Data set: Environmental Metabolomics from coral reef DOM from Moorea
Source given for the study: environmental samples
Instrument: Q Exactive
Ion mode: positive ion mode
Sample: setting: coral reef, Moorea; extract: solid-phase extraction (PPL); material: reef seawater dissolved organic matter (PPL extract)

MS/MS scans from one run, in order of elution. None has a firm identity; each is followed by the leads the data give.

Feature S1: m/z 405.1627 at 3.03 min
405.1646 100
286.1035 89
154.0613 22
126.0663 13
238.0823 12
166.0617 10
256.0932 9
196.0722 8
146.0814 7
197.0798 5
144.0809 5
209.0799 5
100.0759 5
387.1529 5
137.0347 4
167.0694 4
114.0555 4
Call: Ranked ion formulas (unconfirmed): C15H25N4O9+, score 0.41. Fragments with one fitting formula: 154.0613 C6H8N3O2+, 146.0814 C6H12NO3+, 144.0809 C10H10N+, 126.0663 C5H8N3O+, 100.0759 C5H10NO+.

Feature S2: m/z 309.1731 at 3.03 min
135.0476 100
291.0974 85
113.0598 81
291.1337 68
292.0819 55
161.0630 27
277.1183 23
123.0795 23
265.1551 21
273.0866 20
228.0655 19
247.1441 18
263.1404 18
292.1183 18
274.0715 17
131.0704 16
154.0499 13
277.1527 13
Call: Fragments with one fitting formula: 131.0704 C6H11O3+.

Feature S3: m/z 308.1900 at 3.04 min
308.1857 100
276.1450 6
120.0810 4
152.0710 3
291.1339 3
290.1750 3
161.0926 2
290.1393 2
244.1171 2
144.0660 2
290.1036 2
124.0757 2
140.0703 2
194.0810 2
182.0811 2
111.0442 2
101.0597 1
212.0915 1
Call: Fragments with one fitting formula: 120.0810 C8H10N+, 101.0597 C5H9O2+.

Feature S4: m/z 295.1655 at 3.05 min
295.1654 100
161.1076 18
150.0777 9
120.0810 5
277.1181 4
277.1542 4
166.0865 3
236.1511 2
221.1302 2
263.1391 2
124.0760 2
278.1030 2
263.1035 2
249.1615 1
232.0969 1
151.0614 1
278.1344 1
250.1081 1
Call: Tentative composition C15H23N2O4+. Confidence 0.88.
Peak formulas, by exact mass: 120.0810 = C8H10N+ loss of C7H13NO4; 124.0760 = C7H10NO+ loss of C8H13NO3; 161.1076 = C10H13N2+ loss of C5H10O4; 166.0865 = C9H12NO2+ loss of C6H11NO2; 232.0969 = C13H14NO3+ loss of C2H9NO; 250.1081 = C13H16NO4+ loss of C2H7N; 263.1391 = C14H19N2O3+ loss of CH4O; 277.1542 = C15H21N2O3+ loss of H2O; 295.1654 = C15H23N2O4+ precursor

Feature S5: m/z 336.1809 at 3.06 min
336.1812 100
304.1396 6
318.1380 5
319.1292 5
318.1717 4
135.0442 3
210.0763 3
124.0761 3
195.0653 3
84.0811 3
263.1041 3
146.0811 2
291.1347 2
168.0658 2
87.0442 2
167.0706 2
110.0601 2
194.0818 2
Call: Composition C18H26NO5+; not identified further. This scan alone may not settle the call. Confidence 0.91.
Peak formulas, by exact mass: 84.0811 = C5H10N+; 87.0442 = C4H7O2+; 110.0601 = C6H8NO+; 124.0761 = C7H10NO+; 135.0442 = C8H7O2+; 146.0811 = C6H12NO3+ loss of C12H14O2; 167.0706 = C9H11O3+ loss of C9H15NO2; 168.0658 = C8H10NO3+ loss of C10H16O2; 194.0818 = C10H12NO3+ loss of C8H14O2; 195.0653 = C10H11O4+ loss of C8H15NO; 210.0763 = C10H12NO4+ loss of C8H14O; 318.1717 = C18H24NO4+ loss of H2O; 336.1812 = C18H26NO5+ precursor

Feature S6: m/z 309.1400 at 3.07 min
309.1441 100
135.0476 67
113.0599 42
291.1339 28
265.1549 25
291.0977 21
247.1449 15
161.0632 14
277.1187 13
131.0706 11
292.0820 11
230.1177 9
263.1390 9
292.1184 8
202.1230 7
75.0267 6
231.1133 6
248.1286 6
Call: Reads as calcium adduct ion (CaC10H27N3O3S+). Confidence 0.53.

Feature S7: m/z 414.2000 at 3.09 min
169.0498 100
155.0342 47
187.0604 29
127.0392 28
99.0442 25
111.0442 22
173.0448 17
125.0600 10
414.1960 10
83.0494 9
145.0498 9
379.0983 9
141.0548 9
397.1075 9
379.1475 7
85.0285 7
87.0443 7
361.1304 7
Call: Fragments with one fitting formula: 173.0448 C7H9O5+, 169.0498 C8H9O4+, 155.0342 C7H7O4+, 145.0498 C6H9O4+, 141.0548 C7H9O3+, 127.0392 C6H7O3+, 125.0600 C7H9O2+, 111.0442 C6H7O2+, 99.0442 C5H7O2+, 87.0443 C4H7O2+, 85.0285 C4H5O2+, 83.0494 C5H7O+.

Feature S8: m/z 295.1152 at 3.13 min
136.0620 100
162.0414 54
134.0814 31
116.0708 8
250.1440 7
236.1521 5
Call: C11H15N6O4+; most likely C11H14N6O4 as [M+H]+. No structure assigned. Confidence 0.87.
Possible structures for C11H14N6O4 [M+H]+ (probability): NC(=O)Nc1ncnc2c1ncn2C1CC(O)C(CO)O1, p=0.09; O=C(Nc1ncnc2nc[nH]c12)NC1COC(CO)C1O (in silico), p=0.03; other, p=0.88
Peak formulas, by exact mass: 116.0708 = C5H10NO2+ loss of C6H5N5O2; 134.0814 = C5H12NO3+ loss of C6H3N5O; 136.0620 = C5H6N5+ loss of C6H9NO4; 162.0414 = C6H4N5O+ loss of C5H11NO3

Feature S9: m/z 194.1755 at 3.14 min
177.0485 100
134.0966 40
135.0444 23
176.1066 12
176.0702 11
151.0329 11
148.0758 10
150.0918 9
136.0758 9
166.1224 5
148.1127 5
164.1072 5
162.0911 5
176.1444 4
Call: No confident match or formula.

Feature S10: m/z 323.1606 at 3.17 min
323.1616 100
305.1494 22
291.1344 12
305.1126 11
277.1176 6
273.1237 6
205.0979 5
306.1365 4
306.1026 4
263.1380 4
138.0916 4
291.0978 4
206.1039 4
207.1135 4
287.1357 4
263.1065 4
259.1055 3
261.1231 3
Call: Tentative composition C16H23N2O5+. Confidence 0.89.
Peak formulas, by exact mass: 138.0916 = C8H12NO+ loss of C8H11NO4; 205.0979 = C11H13N2O2+ loss of C5H10O3; 207.1135 = C11H15N2O2+ loss of C5H8O3; 261.1231 = C14H17N2O3+ loss of C2H6O2; 273.1237 = C15H17N2O3+ loss of CH6O2; 291.1344 = C15H19N2O4+ loss of CH4O; 305.1494 = C16H21N2O4+ loss of H2O; 323.1616 = C16H23N2O5+ precursor

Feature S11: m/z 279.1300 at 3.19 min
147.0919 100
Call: Ranked ion formulas (unconfirmed): C9H19N4O6+, score 0.32.

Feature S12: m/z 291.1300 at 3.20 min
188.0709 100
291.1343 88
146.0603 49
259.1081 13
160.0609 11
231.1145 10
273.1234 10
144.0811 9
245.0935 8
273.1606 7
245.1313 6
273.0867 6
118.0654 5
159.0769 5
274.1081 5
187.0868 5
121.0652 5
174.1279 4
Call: Fragments with one fitting formula: 160.0609 C6H10NO4+, 118.0654 C8H8N+.

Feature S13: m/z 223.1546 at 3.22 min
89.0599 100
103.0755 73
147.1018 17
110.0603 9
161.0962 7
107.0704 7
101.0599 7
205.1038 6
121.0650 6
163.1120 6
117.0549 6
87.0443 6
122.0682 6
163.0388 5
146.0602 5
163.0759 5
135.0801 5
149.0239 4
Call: Ranked ion formulas (unconfirmed): C10H23O5+, score 0.47. Fragments with one fitting formula: 147.1018 C7H15O3+, 110.0603 C6H8NO+, 107.0704 C4H11O3+, 103.0755 C5H11O2+, 89.0599 C4H9O2+.

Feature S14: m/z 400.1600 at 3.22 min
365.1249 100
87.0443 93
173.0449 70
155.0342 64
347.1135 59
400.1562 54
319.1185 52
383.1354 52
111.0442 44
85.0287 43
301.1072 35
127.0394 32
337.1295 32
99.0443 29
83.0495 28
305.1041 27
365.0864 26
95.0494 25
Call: Ranked ion formulas (unconfirmed): C18H26NO9+, score 0.90. Assuming C18H26NO9+: assigned ions: 383.1354 C18H23O9+, 365.1249 C18H21O8+, 347.1135 C18H19O7+, 337.1295 C17H21O7+, 319.1185 C17H19O6+, 301.1072 C17H17O5+, 173.0449 C7H9O5+, 155.0342 C7H7O4+, 127.0394 C6H7O3+, 111.0442 C6H7O2+, 99.0443 C5H7O2+, 95.0494 C6H7O+, 87.0443 C4H7O2+, 85.0287 C4H5O2+, 83.0495 C5H7O+.

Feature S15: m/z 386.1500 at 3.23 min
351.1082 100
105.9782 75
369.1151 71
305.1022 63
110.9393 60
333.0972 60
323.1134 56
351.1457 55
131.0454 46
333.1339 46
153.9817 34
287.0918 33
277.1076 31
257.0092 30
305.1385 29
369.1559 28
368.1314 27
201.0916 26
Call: Reads as calcium adduct ion (CaC16H28NO7+). Confidence 0.64.

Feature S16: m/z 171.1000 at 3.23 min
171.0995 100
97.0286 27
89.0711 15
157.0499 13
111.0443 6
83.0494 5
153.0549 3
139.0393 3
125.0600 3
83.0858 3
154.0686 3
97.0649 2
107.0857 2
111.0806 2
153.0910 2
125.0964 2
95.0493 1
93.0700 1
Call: Fragments with one fitting formula: 125.0964 C8H13O+, 125.0600 C7H9O2+, 111.0806 C7H11O+, 111.0443 C6H7O2+, 107.0857 C8H11+, 97.0649 C6H9O+, 97.0286 C5H5O2+, 95.0493 C6H7O+, 83.0858 C6H11+, 83.0494 C5H7O+.

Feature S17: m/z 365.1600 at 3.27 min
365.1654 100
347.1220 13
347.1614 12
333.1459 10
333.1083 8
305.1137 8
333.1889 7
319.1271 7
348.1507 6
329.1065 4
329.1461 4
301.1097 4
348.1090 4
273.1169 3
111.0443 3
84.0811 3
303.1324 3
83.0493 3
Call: Reads as calcium adduct ion (CaC17H29N2O2S+). Confidence 0.68.

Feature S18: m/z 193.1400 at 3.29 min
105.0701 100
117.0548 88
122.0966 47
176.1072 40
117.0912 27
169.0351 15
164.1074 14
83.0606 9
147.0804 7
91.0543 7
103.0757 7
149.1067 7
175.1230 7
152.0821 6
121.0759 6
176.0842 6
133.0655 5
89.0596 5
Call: Unknown.

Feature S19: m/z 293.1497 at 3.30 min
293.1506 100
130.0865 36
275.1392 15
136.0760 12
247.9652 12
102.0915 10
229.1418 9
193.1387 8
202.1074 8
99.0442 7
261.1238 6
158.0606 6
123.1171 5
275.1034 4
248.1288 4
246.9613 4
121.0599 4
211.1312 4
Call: Composition C15H21N2O4+; not identified further. This scan alone may not settle the call. Confidence 0.94.
Peak formulas, by exact mass: 99.0442 = C5H7O2+ loss of C10H14N2O2; 102.0915 = C5H12NO+ loss of C10H9NO3; 123.1171 = C9H15+ loss of C6H6N2O4; 130.0865 = C6H12NO2+ loss of C9H9NO2; 136.0760 = C8H10NO+ loss of C7H11NO3; 158.0606 = C10H8NO+ loss of C5H13NO3; 202.1074 = C9H16NO4+ loss of C6H5N; 248.1288 = C14H18NO3+ loss of CH3NO; 261.1238 = C14H17N2O3+ loss of CH4O; 275.1392 = C15H19N2O3+ loss of H2O; 293.1506 = C15H21N2O4+ precursor

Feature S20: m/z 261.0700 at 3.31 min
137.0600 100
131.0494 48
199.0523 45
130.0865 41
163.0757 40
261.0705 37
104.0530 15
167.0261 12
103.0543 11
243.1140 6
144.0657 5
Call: Fragments with one fitting formula: 130.0865 C6H12NO2+, 103.0543 C8H7+.

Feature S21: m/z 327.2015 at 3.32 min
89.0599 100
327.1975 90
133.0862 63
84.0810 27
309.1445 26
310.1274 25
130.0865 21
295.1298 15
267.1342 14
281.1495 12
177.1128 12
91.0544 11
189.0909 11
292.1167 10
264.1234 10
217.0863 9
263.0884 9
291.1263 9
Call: Fragments with one fitting formula: 133.0862 C6H13O3+, 130.0865 C6H12NO2+, 91.0544 C7H7+, 89.0599 C4H9O2+, 84.0810 C5H10N+.

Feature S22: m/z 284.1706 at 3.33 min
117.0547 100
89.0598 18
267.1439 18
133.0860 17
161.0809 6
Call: [M+NH4]+ of C11H22O7; best candidate, uncertain: COC(=O)COCCOCCOCCOCCO. Confidence 0.69.
Possible structures for C11H22O7 [M+NH4]+ (probability): COC(=O)COCCOCCOCCOCCO, p=0.69; other, p=0.31
Peak formulas, by exact mass: 89.0598 = C4H9O2+ loss of C7H17NO5; 117.0547 = C5H9O3+ loss of C6H17NO4; 133.0860 = C6H13O3+ loss of C5H13NO4; 267.1439 = C11H23O7+ loss of NH3

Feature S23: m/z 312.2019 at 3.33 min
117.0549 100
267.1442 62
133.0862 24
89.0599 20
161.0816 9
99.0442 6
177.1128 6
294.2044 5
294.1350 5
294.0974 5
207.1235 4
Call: C13H30NO7+; most likely C13H26O7 as [M+NH4]+. No structure assigned. Confidence 0.76.
Peak formulas, by exact mass: 89.0599 = C4H9O2+; 99.0442 = C5H7O2+; 117.0549 = C5H9O3+ loss of C8H21NO4; 133.0862 = C6H13O3+ loss of C7H17NO4; 161.0816 = C7H13O4+ loss of C6H17NO3; 177.1128 = C8H17O4+ loss of C5H13NO3; 207.1235 = C9H19O5+ loss of C4H11NO2; 267.1442 = C11H23O7+ loss of C2H7N

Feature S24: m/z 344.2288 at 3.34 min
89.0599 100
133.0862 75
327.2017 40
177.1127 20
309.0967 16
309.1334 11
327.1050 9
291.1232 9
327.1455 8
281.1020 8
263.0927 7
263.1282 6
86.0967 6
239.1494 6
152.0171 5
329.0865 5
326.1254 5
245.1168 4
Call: Likely heptaethylene glycol, OCCOCCOCCOCCOCCOCCOCCO or a close isomer (C14H30O8, [M+NH4]+). Confidence 0.89.
Possible structures for C14H30O8 [M+NH4]+ (probability): heptaethylene glycol, OCCOCCOCCOCCOCCOCCOCCO, p=0.14; other, p=0.86
Peak formulas, by exact mass: 89.0599 = C4H9O2+; 133.0862 = C6H13O3+; 177.1127 = C8H17O4+ loss of C6H17NO4; 239.1494 = C10H23O6+ loss of C4H11NO2; 327.2017 = C14H31O8+ loss of NH3

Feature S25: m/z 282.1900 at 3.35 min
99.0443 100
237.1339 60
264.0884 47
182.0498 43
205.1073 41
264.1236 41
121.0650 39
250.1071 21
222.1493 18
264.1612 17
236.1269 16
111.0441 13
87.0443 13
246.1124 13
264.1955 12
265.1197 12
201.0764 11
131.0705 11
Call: Fragments with one fitting formula: 121.0650 C8H9O+.
